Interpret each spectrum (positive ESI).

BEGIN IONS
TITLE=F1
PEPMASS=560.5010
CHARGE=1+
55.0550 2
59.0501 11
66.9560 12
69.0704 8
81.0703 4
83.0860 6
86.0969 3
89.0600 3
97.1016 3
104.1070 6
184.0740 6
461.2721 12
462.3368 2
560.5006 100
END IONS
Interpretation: Low-mass fragments fit 104.1070 C5H14NO+, 89.0600 C4H9O2+, 83.0860 C6H11+, 81.0703 C6H9+, 69.0704 C5H9+. Retention 62.1 min.

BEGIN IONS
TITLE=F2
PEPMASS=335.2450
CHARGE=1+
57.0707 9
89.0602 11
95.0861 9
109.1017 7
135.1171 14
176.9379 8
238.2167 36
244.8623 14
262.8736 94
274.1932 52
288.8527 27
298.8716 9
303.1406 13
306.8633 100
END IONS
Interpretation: Low-mass fragments fit 135.1171 C10H15+, 109.1017 C8H13+, 95.0861 C7H11+, 89.0602 C4H9O2+, 57.0707 C4H9+. Retention 62.1 min.

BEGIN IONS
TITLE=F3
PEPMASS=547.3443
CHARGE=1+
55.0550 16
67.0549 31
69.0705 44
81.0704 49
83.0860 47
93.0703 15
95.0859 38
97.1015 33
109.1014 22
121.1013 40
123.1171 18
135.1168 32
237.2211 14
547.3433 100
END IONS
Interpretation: Low-mass fragments fit 121.1013 C9H13+, 95.0859 C7H11+, 83.0860 C6H11+, 81.0704 C6H9+, 69.0705 C5H9+. Retention 62.2 min.

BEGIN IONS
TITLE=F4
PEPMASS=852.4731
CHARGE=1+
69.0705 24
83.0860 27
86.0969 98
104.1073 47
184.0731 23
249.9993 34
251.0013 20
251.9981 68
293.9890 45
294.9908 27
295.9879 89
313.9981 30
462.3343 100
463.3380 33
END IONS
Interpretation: Low-mass fragments fit 104.1073 C5H14NO+, 86.0969 C5H12N+, 83.0860 C6H11+, 69.0705 C5H9+. Retention 62.2 min.

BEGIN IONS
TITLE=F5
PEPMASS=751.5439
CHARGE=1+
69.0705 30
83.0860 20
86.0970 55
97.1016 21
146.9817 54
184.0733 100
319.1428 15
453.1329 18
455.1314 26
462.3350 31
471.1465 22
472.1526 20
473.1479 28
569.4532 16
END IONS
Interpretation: Low-mass fragments fit 97.1016 C7H13+, 86.0970 C5H12N+, 83.0860 C6H11+, 69.0705 C5H9+. Retention 62.2 min.

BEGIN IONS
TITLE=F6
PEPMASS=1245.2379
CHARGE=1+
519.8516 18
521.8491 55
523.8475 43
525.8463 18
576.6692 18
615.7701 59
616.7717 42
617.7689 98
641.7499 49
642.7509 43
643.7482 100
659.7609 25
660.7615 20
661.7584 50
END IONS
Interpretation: Not annotated. Retention 62.2 min.

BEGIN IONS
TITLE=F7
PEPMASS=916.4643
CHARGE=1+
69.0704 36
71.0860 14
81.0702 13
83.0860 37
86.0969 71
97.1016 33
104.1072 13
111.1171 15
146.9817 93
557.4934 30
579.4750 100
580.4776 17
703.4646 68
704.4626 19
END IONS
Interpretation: Low-mass fragments fit 111.1171 C8H15+, 97.1016 C7H13+, 86.0969 C5H12N+, 83.0860 C6H11+, 69.0704 C5H9+. Retention 62.3 min.

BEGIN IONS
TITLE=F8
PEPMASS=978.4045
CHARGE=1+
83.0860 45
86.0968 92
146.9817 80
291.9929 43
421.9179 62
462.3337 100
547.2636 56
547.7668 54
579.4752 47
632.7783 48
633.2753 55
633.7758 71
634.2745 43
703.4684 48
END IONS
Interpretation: Low-mass fragments fit 86.0968 C5H12N+, 83.0860 C6H11+. Retention 62.3 min.

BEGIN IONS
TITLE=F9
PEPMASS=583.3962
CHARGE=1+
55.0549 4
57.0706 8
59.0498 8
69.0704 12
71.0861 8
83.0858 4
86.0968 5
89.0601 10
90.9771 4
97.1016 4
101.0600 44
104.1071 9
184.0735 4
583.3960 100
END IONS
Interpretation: Low-mass fragments fit 104.1071 C5H14NO+, 101.0600 C5H9O2+, 89.0601 C4H9O2+, 69.0704 C5H9+, 59.0498 C3H7O+. Formula candidates: C31H55N2O8+, score 0.12. Retention 62.3 min.

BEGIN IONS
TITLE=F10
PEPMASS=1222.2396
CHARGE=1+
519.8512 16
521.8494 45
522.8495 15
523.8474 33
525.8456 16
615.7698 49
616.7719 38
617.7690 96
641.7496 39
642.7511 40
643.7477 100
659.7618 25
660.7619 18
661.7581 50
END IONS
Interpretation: No confident match or formula. Retention 62.4 min.

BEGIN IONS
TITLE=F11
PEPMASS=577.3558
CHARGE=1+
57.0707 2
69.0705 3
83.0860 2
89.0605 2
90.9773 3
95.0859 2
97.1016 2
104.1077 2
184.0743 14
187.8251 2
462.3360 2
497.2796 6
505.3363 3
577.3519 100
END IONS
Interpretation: Low-mass fragments fit 104.1077 C5H14NO+, 97.1016 C7H13+, 95.0859 C7H11+, 69.0705 C5H9+, 57.0707 C4H9+. Retention 62.4 min.

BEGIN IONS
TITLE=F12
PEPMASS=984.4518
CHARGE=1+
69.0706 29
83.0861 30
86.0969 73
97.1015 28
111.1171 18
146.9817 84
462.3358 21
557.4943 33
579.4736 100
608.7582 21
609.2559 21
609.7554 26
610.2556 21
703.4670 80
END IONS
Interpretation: Low-mass fragments fit 111.1171 C8H15+, 97.1015 C7H13+, 86.0969 C5H12N+, 83.0861 C6H11+, 69.0706 C5H9+. Retention 62.5 min.

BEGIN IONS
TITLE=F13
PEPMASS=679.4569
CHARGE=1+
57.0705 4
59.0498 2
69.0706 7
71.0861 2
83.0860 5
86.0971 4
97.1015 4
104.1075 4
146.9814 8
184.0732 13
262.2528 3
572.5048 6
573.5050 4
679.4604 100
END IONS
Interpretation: Low-mass fragments fit 104.1075 C5H14NO+, 86.0971 C5H12N+, 83.0860 C6H11+, 69.0706 C5H9+, 57.0705 C4H9+. Retention 62.5 min.

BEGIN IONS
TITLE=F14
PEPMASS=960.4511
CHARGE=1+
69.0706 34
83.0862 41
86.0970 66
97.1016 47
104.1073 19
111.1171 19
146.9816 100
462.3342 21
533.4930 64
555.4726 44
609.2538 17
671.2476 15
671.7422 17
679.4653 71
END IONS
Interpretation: Low-mass fragments fit 104.1073 C5H14NO+, 97.1016 C7H13+, 86.0970 C5H12N+, 83.0862 C6H11+, 69.0706 C5H9+. Retention 62.5 min.

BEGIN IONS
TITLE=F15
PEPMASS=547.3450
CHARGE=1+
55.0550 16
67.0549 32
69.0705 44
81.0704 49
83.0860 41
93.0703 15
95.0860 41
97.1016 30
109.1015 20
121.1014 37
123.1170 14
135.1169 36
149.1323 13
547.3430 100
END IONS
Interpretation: Low-mass fragments fit 121.1014 C9H13+, 95.0860 C7H11+, 83.0860 C6H11+, 81.0704 C6H9+, 69.0705 C5H9+. Formula candidates: C32H51O5S+, score 0.41. Retention 62.5 min.

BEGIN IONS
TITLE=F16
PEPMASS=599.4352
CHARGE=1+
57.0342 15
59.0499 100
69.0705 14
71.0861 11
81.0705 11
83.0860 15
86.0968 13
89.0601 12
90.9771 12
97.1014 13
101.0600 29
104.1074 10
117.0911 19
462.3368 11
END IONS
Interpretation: Low-mass fragments fit 117.0911 C6H13O2+, 101.0600 C5H9O2+, 83.0860 C6H11+, 59.0499 C3H7O+, 57.0342 C3H5O+. Retention 62.6 min.

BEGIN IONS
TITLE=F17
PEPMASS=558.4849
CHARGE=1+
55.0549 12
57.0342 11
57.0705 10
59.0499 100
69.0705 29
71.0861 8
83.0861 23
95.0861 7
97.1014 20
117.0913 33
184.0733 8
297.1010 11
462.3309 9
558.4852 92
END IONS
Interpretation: Likely the lipid Cer 34:2;O2 (C34H65NO3, [M+Na]+). This ion alone may not settle the call. Confidence 0.73. Retention 62.7 min.

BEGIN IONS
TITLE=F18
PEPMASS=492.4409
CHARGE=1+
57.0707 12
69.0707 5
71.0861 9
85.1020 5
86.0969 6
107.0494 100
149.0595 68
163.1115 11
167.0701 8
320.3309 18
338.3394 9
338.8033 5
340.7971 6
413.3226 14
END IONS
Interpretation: Fragment formulas: 320.3309 C22H42N+, 149.0595 C9H9O2+, 107.0494 C7H7O+, 57.0707 C4H9+. [M+NH4]+ of C31H54O3; a weak lead is octadecyl 3-(3-tert-butyl-4-hydroxyphenyl)propanoate, CCCCCCCCCCCCCCCCCCOC(=O)CCc1ccc(O)c(C(C)(C)C)c1 or something close to it. Confidence 0.51. Retention 62.7 min.
Ranked candidates for C31H54O3 [M+NH4]+: octadecyl 3-(3-tert-butyl-4-hydroxyphenyl)propanoate, CCCCCCCCCCCCCCCCCCOC(=O)CCc1ccc(O)c(C(C)(C)C)c1: 28% | tetradecyl 3-(3,5-ditert-butyl-4-hydroxyphenyl)propanoate, CCCCCCCCCCCCCCOC(=O)CCc1cc(C(C)(C)C)c(O)c(C(C)(C)C)c1: 3% | none of these: 69%

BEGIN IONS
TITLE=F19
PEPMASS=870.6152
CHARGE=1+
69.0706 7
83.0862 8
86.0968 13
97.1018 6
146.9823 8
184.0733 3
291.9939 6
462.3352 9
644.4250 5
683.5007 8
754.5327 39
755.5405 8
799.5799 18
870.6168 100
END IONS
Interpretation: Low-mass fragments fit 97.1018 C7H13+, 86.0968 C5H12N+, 83.0862 C6H11+, 69.0706 C5H9+. Retention 62.8 min.

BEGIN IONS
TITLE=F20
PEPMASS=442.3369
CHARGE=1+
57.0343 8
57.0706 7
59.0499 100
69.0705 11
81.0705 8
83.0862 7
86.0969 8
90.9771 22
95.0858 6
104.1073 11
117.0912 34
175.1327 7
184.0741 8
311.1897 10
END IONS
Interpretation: [M+NH4]+ of C21H44O8; probably PPG (7), CC(O)COC(C)COC(C)COC(C)COC(C)COC(C)COC(C)CO or a near isomer. Confidence 0.88. Retention 62.9 min.
Ranked candidates for C21H44O8 [M+NH4]+: PPG (7), CC(O)COC(C)COC(C)COC(C)COC(C)COC(C)COC(C)CO: 32% | CC(O)COCC(C)OCC(C)OCC(C)OCC(C)OCC(C)OCC(C)O: 6% | none of these: 62%

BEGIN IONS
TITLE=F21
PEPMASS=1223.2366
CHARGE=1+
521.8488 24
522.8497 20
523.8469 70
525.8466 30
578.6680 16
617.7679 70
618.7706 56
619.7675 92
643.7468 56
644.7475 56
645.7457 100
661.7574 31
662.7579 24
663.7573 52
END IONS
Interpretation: Unknown. Retention 62.9 min.

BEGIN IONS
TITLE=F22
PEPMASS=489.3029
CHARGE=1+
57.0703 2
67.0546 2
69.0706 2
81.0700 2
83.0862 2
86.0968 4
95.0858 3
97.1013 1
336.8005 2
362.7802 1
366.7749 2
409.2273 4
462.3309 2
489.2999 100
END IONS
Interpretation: Low-mass fragments fit 95.0858 C7H11+, 86.0968 C5H12N+, 83.0862 C6H11+, 81.0700 C6H9+, 69.0706 C5H9+. Retention 62.9 min.

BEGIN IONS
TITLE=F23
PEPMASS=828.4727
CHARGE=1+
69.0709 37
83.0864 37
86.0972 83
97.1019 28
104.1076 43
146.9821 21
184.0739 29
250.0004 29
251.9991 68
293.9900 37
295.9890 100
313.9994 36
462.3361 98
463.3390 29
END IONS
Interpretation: Low-mass fragments fit 104.1076 C5H14NO+, 97.1019 C7H13+, 86.0972 C5H12N+, 83.0864 C6H11+. Retention 62.9 min.

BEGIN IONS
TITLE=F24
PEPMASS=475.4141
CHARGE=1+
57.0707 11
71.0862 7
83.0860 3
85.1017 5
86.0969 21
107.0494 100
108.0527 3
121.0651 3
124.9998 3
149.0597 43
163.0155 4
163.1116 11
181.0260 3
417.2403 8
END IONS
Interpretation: Low-mass fragments fit 107.0494 C7H7O+, 86.0969 C5H12N+, 71.0862 C5H11+, 57.0707 C4H9+. Retention 63.0 min.

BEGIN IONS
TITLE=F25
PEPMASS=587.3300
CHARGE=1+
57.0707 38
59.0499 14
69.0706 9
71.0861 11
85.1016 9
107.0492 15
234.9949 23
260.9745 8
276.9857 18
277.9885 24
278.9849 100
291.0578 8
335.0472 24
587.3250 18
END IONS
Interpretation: Low-mass fragments fit 107.0492 C7H7O+, 71.0861 C5H11+, 69.0706 C5H9+, 59.0499 C3H7O+, 57.0707 C4H9+. Retention 63.0 min.

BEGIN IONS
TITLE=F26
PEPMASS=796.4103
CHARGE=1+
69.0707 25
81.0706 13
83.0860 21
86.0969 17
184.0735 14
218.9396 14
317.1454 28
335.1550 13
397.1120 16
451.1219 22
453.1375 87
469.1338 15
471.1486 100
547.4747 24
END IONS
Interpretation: Low-mass fragments fit 86.0969 C5H12N+, 83.0860 C6H11+, 81.0706 C6H9+, 69.0707 C5H9+. Retention 63.0 min.

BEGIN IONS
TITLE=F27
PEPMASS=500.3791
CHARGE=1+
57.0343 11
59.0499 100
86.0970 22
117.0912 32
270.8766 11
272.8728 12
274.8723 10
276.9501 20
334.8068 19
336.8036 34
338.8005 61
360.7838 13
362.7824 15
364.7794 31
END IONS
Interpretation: Assigned ions: 117.0912 C6H13O2+, 59.0499 C3H7O+. Composition C24H54NO9+; not identified further. Some main peaks are unassigned, so the spectrum may be mixed. Retention 63.1 min.

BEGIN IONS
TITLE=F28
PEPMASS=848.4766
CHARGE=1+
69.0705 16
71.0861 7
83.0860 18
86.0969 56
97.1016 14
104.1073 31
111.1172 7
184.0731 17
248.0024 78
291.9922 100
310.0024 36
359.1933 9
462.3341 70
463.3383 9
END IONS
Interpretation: Low-mass fragments fit 104.1073 C5H14NO+, 97.1016 C7H13+, 86.0969 C5H12N+, 83.0860 C6H11+, 69.0705 C5H9+. Retention 63.2 min.

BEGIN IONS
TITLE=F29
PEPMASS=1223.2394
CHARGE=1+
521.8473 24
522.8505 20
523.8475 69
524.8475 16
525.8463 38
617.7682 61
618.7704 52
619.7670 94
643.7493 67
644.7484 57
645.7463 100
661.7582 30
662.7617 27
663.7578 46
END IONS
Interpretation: No confident match or formula. Retention 63.2 min.

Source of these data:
Organism or sample type: Bathymodiolus azoricus
Acquired on: Q Exactive
Preparation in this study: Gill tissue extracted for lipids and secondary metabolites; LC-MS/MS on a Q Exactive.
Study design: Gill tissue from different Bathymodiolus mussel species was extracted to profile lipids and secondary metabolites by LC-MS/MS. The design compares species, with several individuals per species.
Material: gill tissue
Project: Bathymodiolus comp
MassIVE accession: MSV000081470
